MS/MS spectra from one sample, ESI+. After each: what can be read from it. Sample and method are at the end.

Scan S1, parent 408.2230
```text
(100.0758,7)
(101.0598,82) [C5H9O2+]
(109.0649,62) [C7H9O+]
(109.1013,19) [C8H13+]
(111.0442,32) [C6H7O2+]
(111.0806,25) [C7H11O+]
(113.0598,100) [C6H9O2+]
(114.0677,9)
(115.0755,80) [C6H11O2+]
(121.1013,14) [C9H13+]
(123.0806,51) [C8H11O+]
(125.0598,22) [C7H9O2+]
(127.0754,9) [C7H11O2+]
(131.0705,58) [C6H11O3+]
(137.0961,21) [C9H13O+]
(139.0754,9) [C8H11O2+]
(141.0909,11) [C8H13O2+]
(145.0495,15) [C6H9O4+]
(149.0599,8) [C9H9O2+]
(155.1068,13) [C9H15O2+]
(157.0858,11) [C8H13O3+]
(164.0707,12) [C9H10NO2+]
(165.0912,9) [C10H13O2+]
(169.0862,28) [C9H13O3+]
(171.1018,11) [C9H15O3+]
(179.1065,9) [C11H15O2+]
(200.1070,14) [C13H14NO+]
(368.1844,13)
```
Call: Ion C18H34NO9+, likely [M+NH4]+ of C18H30O9; structure open. It comes off at 4.6 min.

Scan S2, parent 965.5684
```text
(183.1494,35) [C10H19N2O+]
(211.1443,37) [C11H19N2O2+]
(215.1393,32) [C10H19N2O3+]
(308.1971,77) [C16H26N3O3+]
(331.1620,14)
(391.2345,28)
(393.2859,14)
(409.2448,38)
(421.2814,22)
(504.3186,18)
(519.2943,16)
(523.2886,14)
(537.3036,49)
(541.2985,17)
(620.3418,52)
(622.3931,18)
(638.3516,44)
(650.3877,42)
(707.4047,16)
(723.4392,33)
(733.4254,79)
(734.4275,16)
(751.4359,100)
(834.4730,19)
(852.4829,86)
(853.4885,20)
(947.5587,18) [C45H75N10O12+ loss of H2O]
(965.5664,56) [C45H77N10O13+ precursor]
```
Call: Ion C45H77N10O13+, likely [M+H]+ of C45H76N10O13; structure open. It comes off at 3.2 min.
Candidates for C45H76N10O13 [M+H]+, with the chance of each: 51% CCC(C)C(N)C(=O)N1CCCC1C(=O)N1CCCC1C(=O)NC(CC(C)C)C(=O)NC(C(=O)NC(CCC(N)=O)C(=O)NC(C(=O)N1CCCC1C(=O)NC(C(=O)O)C(C)C)C(C)O)C(C)O; 49% something else

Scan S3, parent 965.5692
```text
(183.1494,27) [C10H19N2O+]
(211.1444,40) [C11H19N2O2+]
(215.1396,43) [C10H19N2O3+]
(308.1972,74) [C16H26N3O3+]
(391.2350,37)
(393.2872,19) [C21H37N4O3+]
(409.2452,23)
(421.2816,27)
(519.2933,15)
(537.3044,49)
(541.2979,17)
(620.3414,54)
(638.3513,54)
(650.3882,33)
(705.4271,15)
(707.4086,16)
(715.4133,16)
(723.4406,37)
(733.4260,72)
(734.4257,22)
(751.4354,100)
(752.4399,16)
(755.4288,16)
(834.4727,14)
(852.4837,77)
(853.4860,17)
(947.5532,20) [C45H75N10O12+ loss of H2O]
(965.5681,58) [C45H77N10O13+ precursor]
```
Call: Ion C45H77N10O13+, likely [M+H]+ of C45H76N10O13; structure open. It comes off at 3.3 min.
Candidates for C45H76N10O13 [M+H]+, with the chance of each: 51% CCC(C)C(N)C(=O)N1CCCC1C(=O)N1CCCC1C(=O)NC(CC(C)C)C(=O)NC(C(=O)NC(CCC(N)=O)C(=O)NC(C(=O)N1CCCC1C(=O)NC(C(=O)O)C(C)C)C(C)O)C(C)O; 49% something else

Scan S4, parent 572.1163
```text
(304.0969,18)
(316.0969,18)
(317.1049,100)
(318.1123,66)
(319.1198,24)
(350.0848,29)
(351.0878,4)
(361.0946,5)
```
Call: Tentative formulas, best first: C28H23NNaO11+, score 0.15. It comes off at 4.0 min.

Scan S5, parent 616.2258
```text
(231.0766,100) [C12H11N2O3+]
(232.0803,7)
(232.1081,19) [C12H14N3O2+]
(233.0922,7) [C12H13N2O3+]
(276.0980,20) [C13H14N3O4+]
(347.1716,4)
(384.1193,7) [C19H18N3O6+]
(412.1142,91) [C20H18N3O7+]
(413.1174,12)
```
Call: Best ion formula, uncertain: C28H34N5O11+. It comes off at 3.1 min.

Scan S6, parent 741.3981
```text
(116.0709,9) [C5H10NO2+]
(120.0809,19) [C8H10N+]
(129.1024,16) [C6H13N2O+]
(155.0817,14) [C7H11N2O2+]
(166.0863,14) [C9H12NO2+]
(183.1493,20) [C10H19N2O+]
(201.1024,8) [C12H13N2O+]
(211.1444,18) [C11H19N2O2+]
(213.0872,9)
(213.1238,9) [C10H17N2O3+]
(217.1338,17) [C13H17N2O+]
(229.1544,8) [C11H21N2O3+]
(230.1138,100)
(245.1136,11)
(245.1280,8) [C14H17N2O2+]
(247.1079,12) [C13H15N2O3+]
(310.1763,9)
(337.2236,51)
(365.2190,43)
(467.2655,9)
(484.2924,71)
(512.2876,62)
(513.2902,18)
(531.2194,9) [C24H31N6O8+]
(594.3265,21)
(628.2747,16) [C29H38N7O9+]
(724.3694,7) [C36H50N7O9+ loss of NH3]
(741.3956,47) [C36H53N8O9+ precursor]
```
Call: [M+H]+ of C36H52N8O9; a weak lead is CCC(C)C(NC(=O)C1CCCN1C(=O)CNC(=O)C1CCCN1C(=O)C(N)Cc1ccccc1)C(=O)N1CCCC1C(=O)NC(CC(N)=O)C(=O)O or something close to it. It comes off at 3.0 min.
Candidates for C36H52N8O9 [M+H]+, with the chance of each: 52% CCC(C)C(NC(=O)C1CCCN1C(=O)CNC(=O)C1CCCN1C(=O)C(N)Cc1ccccc1)C(=O)N1CCCC1C(=O)NC(CC(N)=O)C(=O)O; 3% CC(C)CC(NC(=O)C1CCCN1C(=O)CNC(=O)C1CCCN1C(=O)C(N)Cc1ccccc1)C(=O)N1CCCC1C(=O)NC(CC(N)=O)C(=O)O (in silico); 45% something else

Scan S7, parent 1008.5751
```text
(101.0711,13) [C4H9N2O+]
(197.1288,9) [C10H17N2O2+]
(226.1189,60) [C10H16N3O3+]
(230.1140,22)
(243.1340,9)
(325.1869,13)
(339.2033,43)
(356.2186,7)
(371.1931,7)
(410.2770,7)
(438.2714,16)
(455.2869,11)
(468.2460,70)
(469.2484,8)
(539.3185,9)
(553.3350,7)
(567.3149,58)
(568.3174,8)
(581.3297,54)
(582.3308,8)
(652.4034,26)
(663.3738,7)
(680.3989,100)
(681.4019,23)
(734.4459,7)
(751.4723,13)
(779.4664,34)
(780.4694,8)
```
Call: [M+H]+ of C46H77N11O14; a weak lead is CCC(C)C(NC(=O)C(CCC(=O)O)NC(=O)C(CC(C)C)NC(=O)C(CCC(N)=O)NC(=O)C1CCCN1C(=O)C(N)C(C)C)C(=O)NC(C(=O)N1CCCC1C(=O)NC(CC(N)=O)C(=O)O)C(C)C or something close to it. It comes off at 3.4 min.
Candidates for C46H77N11O14 [M+H]+, with the chance of each: 26% CCC(C)C(NC(=O)C(CCC(=O)O)NC(=O)C(CC(C)C)NC(=O)C(CCC(N)=O)NC(=O)C1CCCN1C(=O)C(N)C(C)C)C(=O)NC(C(=O)N1CCCC1C(=O)NC(CC(N)=O)C(=O)O)C(C)C; 74% something else

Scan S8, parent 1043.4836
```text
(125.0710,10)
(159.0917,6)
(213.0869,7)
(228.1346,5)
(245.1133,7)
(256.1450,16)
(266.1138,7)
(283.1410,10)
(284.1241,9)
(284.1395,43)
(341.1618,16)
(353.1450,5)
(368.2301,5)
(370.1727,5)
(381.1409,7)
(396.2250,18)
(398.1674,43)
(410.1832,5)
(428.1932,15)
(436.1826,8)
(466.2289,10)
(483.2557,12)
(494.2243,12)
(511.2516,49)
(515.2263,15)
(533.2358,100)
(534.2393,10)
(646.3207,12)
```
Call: Fragments with one fitting formula: 159.0917 C10H11N2+, 125.0710 C6H9N2O+. It comes off at 3.2 min.

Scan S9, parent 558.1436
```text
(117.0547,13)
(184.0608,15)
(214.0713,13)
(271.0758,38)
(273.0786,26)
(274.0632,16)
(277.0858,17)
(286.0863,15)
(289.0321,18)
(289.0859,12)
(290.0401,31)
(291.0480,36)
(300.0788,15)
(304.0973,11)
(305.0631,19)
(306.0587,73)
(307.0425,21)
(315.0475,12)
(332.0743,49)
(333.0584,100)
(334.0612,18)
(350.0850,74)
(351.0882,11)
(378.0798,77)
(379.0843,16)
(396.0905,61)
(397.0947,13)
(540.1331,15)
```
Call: Mass differences fit H2O to 540.1331, C6H10O5 to 396.0905, C6H12O6 to 378.0798. Tentative formulas, best first: C21H29NNaO15+, score 0.77; C27H28NO10S+, score 0.13. If right, neutral C21H29NO15, [M+Na]+. Under C21H29NNaO15+: fragments: 540.1331 C21H27NNaO14+, 378.0798 C15H17NNaO9+, 350.0850 C14H17NNaO8+, 333.0584 C14H14NaO8+, 332.0743 C14H15NNaO7+, 315.0475 C14H12NaO7+, 307.0425 C12H12NaO8+, 306.0587 C12H13NNaO7+, 305.0631 C13H14NaO7+, 304.0973 C19H14NO3+, 291.0480 C12H12NaO7+, 289.0859 C19H13O3+, 289.0321 C12H10NaO7+, 286.0863 C19H12NO2+, 277.0858 C18H13O3+, 271.0758 C19H11O2+, 214.0713 C9H12NO5+, 184.0608 C8H10NO4+, 117.0547 C5H9O3+. It comes off at 4.4 min.

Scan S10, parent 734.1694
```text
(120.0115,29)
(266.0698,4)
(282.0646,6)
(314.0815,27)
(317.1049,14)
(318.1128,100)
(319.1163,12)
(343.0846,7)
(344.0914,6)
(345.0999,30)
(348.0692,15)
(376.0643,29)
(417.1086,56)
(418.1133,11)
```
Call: Tentative formulas, best first: C40H32NO11S+, score 0.43. It comes off at 4.1 min.

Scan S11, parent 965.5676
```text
(183.1495,45) [C10H19N2O+]
(211.1443,49) [C11H19N2O2+]
(215.1393,39) [C10H19N2O3+]
(230.1135,17) [C9H16N3O4+]
(308.1973,77) [C16H26N3O3+]
(391.2346,38)
(393.2867,16)
(409.2452,38)
(421.2819,23)
(519.2949,18)
(522.3301,17)
(523.2899,21)
(537.3041,54)
(620.3417,50)
(622.3926,16)
(638.3516,48)
(650.3873,40)
(707.4095,23)
(723.4418,43)
(733.4257,76)
(734.4272,17)
(751.4363,100)
(752.4398,20)
(834.4708,18)
(852.4834,86)
(853.4860,18)
(947.5596,22) [C45H75N10O12+ loss of H2O]
(965.5680,50) [C45H77N10O13+ precursor]
```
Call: Ion C45H77N10O13+, likely [M+H]+ of C45H76N10O13; structure open. It comes off at 3.1 min.
Candidates for C45H76N10O13 [M+H]+, with the chance of each: 51% CCC(C)C(N)C(=O)N1CCCC1C(=O)N1CCCC1C(=O)NC(CC(C)C)C(=O)NC(C(=O)NC(CCC(N)=O)C(=O)NC(C(=O)N1CCCC1C(=O)NC(C(=O)O)C(C)C)C(C)O)C(C)O; 49% something else

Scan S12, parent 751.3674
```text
(120.0808,11) [C8H10N+]
(136.0758,17) [C8H10NO+]
(166.0864,48) [C9H12NO2+]
(169.1337,30) [C9H17N2O+]
(181.0973,5) [C9H13N2O2+]
(197.1286,33) [C10H17N2O2+]
(209.0923,14) [C10H13N2O3+]
(229.1185,4)
(233.1286,34) [C13H17N2O2+]
(261.1236,45) [C14H17N2O3+]
(263.1393,93) [C14H19N2O3+]
(264.1426,7)
(293.1133,8)
(326.1713,75) [C15H24N3O5+]
(327.1747,7)
(342.1815,25) [C19H24N3O3+]
(360.1920,27) [C19H26N3O4+]
(374.1713,8) [C19H24N3O5+]
(390.1664,5) [C19H24N3O6+]
(392.1820,7) [C19H26N3O6+]
(461.2398,28)
(462.2426,4)
(489.2349,100) [C24H33N4O7+]
(490.2380,14)
(588.3032,7) [C29H42N5O8+]
(751.3669,18) [C38H51N6O10+ precursor]
```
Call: [M+H]+ of C38H50N6O10; probably CC(C)C(NC(=O)C1CCCN1C(=O)C(N)Cc1ccc(O)cc1)C(=O)NC(CCC(=O)O)C(=O)N1CCCC1C(=O)NC(Cc1ccccc1)C(=O)O or a near isomer. Class: Carboxylic acids and derivatives. It comes off at 3.3 min.
Candidates for C38H50N6O10 [M+H]+, with the chance of each: 79% CC(C)C(NC(=O)C1CCCN1C(=O)C(N)Cc1ccc(O)cc1)C(=O)NC(CCC(=O)O)C(=O)N1CCCC1C(=O)NC(Cc1ccccc1)C(=O)O; 21% something else

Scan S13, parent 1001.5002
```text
(169.1339,11) [C9H17N2O+]
(197.1288,21) [C10H17N2O2+]
(199.1078,7) [C9H15N2O3+]
(217.1187,42)
(274.0857,7) [C18H12NO2+]
(280.1655,6) [C14H22N3O3+]
(298.1765,68)
(318.1662,33)
(329.1281,9) [C21H17N2O2+]
(331.1078,10)
(339.1122,10)
(347.1385,12) [C21H19N2O3+]
(357.1231,100) [C22H17N2O3+]
(357.1452,5)
(358.1257,7)
(375.1338,49)
(376.1365,5)
(442.2121,5)
(470.2069,52)
(471.2102,8)
(488.2170,15)
(496.2776,11)
(514.2876,51)
(515.2909,5)
```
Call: Best ion formula, uncertain: C44H73N8O18+. This ion alone may not settle the call. It comes off at 3.3 min.

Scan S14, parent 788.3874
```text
(127.0868,11) [C6H11N2O+]
(129.1022,13) [C6H13N2O+]
(155.0817,10) [C7H11N2O2+]
(183.1495,21) [C10H19N2O+]
(199.1079,17) [C9H15N2O3+]
(211.1444,33) [C11H19N2O2+]
(227.1030,53)
(229.1550,15) [C11H21N2O3+]
(230.1141,45)
(241.0820,9)
(263.1395,89) [C14H19N2O3+]
(264.1425,10)
(320.1606,26)
(329.0984,9)
(340.1874,23)
(356.1456,49)
(413.1672,35)
(431.1928,9)
(441.2337,19)
(442.1819,12)
(469.2301,37)
(498.2554,21)
(512.2100,14)
(526.2527,26)
(675.2997,88)
(676.3000,16) [C35H42N5O9+]
(780.3304,11)
(788.3824,100) [C37H54N7O12+ precursor]
```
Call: Ion C37H54N7O12+, likely [M+H]+ of C37H53N7O12; structure open. It comes off at 3.1 min.
Candidates for C37H53N7O12 [M+H]+, with the chance of each: 13% CCC(C)C(N)C(=O)N1CCCC1C(=O)NC(CCC(=O)O)C(=O)NC(CCC(=O)O)C(=O)NCC(=O)N1CCCC1C(=O)NC(Cc1ccccc1)C(=O)O (in silico); 87% something else

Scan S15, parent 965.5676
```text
(183.1494,37) [C10H19N2O+]
(211.1444,42) [C11H19N2O2+]
(215.1394,39) [C10H19N2O3+]
(308.1971,66) [C16H26N3O3+]
(391.2343,36)
(393.2866,15)
(409.2446,34)
(421.2813,24)
(504.3178,21)
(522.3287,20)
(523.2884,17)
(537.3038,50)
(541.2991,15)
(620.3408,44)
(622.3939,17)
(632.3774,14)
(638.3517,48)
(650.3874,51)
(723.4403,38)
(733.4249,77)
(734.4258,19)
(751.4355,100)
(752.4371,19)
(834.4733,18)
(852.4833,81)
(853.4872,17)
(947.5594,15) [C45H75N10O12+ loss of H2O]
(965.5674,55) [C45H77N10O13+ precursor]
```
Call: [M+H]+ of C45H76N10O13; a weak lead is CCC(C)C(N)C(=O)N1CCCC1C(=O)N1CCCC1C(=O)NC(CC(C)C)C(=O)NC(C(=O)NC(CCC(N)=O)C(=O)NC(C(=O)N1CCCC1C(=O)NC(C(=O)O)C(C)C)C(C)O)C(C)O or something close to it. It comes off at 3.1 min.
Candidates for C45H76N10O13 [M+H]+, with the chance of each: 50% CCC(C)C(N)C(=O)N1CCCC1C(=O)N1CCCC1C(=O)NC(CC(C)C)C(=O)NC(C(=O)NC(CCC(N)=O)C(=O)NC(C(=O)N1CCCC1C(=O)NC(C(=O)O)C(C)C)C(C)O)C(C)O; 50% something else

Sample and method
Organism or sample type: Streptomyces sp.
Mass spectrometer: Q Exactive
Medium: ISP-2 agar
Extract: methanol
Method: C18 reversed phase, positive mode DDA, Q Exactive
Material: culture extract
Time: 14 days
Title: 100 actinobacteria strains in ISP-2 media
